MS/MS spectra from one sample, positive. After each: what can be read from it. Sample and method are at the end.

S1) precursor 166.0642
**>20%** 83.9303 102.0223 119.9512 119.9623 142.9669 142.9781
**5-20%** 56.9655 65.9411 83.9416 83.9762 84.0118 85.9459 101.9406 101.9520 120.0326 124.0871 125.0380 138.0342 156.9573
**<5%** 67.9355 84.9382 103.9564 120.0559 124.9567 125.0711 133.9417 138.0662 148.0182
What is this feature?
Neutral losses: C2H4 to 138.0342. No formula scored well. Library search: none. It comes off at 1375 s.

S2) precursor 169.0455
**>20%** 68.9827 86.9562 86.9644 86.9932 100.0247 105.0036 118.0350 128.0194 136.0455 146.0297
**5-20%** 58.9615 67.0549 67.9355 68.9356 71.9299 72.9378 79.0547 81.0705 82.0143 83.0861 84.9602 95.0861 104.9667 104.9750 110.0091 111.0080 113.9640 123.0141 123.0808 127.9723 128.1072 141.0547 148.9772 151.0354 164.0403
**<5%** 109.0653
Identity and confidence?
Reads as magnesium adduct ion (MgC5H9N2O3+). A better scan would help confirm this. It comes off at 1378 s.

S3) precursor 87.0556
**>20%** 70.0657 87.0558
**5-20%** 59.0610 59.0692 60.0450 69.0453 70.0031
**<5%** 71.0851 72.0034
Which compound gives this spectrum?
Neutral losses: H2O to 69.0453, HCN to 60.0450, CO to 59.0610. By mass alone: 69.0453 C3H5N2+, 60.0450 C2H6NO+, 59.0610 C2H7N2+. No formula scored well. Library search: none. It comes off at 1381 s.

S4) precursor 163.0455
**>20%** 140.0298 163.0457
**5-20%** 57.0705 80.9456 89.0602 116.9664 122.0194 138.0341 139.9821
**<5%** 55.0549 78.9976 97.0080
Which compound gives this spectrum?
No formula scored well. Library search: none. It comes off at 1387 s.

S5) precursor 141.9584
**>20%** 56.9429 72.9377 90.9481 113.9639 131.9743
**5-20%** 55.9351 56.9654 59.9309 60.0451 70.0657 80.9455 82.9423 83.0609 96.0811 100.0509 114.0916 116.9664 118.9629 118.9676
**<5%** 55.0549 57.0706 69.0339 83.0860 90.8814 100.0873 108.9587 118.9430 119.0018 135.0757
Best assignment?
Likely inorganic or metal-containing ion. It comes off at 1392 s.

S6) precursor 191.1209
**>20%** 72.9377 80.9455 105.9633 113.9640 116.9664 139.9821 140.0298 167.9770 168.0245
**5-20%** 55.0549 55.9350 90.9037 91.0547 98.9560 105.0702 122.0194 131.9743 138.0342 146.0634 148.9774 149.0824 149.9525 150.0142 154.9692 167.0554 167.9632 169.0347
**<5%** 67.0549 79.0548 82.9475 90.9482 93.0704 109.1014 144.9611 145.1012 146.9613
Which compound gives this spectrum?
By mass alone: 55.0549 C4H7+. No formula scored well. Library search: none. It comes off at 1395 s.

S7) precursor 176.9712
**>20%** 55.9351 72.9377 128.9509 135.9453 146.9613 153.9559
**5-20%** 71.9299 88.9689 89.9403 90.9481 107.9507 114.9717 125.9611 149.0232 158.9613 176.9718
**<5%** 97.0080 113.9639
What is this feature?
Likely inorganic or metal-containing ion. It comes off at 1397 s.

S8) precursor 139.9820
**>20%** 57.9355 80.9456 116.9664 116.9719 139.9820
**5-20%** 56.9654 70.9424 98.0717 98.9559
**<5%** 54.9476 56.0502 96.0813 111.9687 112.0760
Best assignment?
Likely inorganic or metal-containing ion. It comes off at 1402 s.

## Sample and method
Species: Arabidopsis thaliana
MS platform: Q Exactive
Study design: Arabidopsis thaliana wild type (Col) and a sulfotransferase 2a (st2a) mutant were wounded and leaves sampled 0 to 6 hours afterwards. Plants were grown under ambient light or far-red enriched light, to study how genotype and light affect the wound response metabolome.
This injection: extract: methanol-water (1:1); method: C18 reverse phase, positive ESI, Q Exactive; genotype: wild type (Col); time: 6 h after wounding; treatment: wounding; setting: ambient light; material: leaves
Data set: Athaliana WT mutant 0-6h positive mode
Accession: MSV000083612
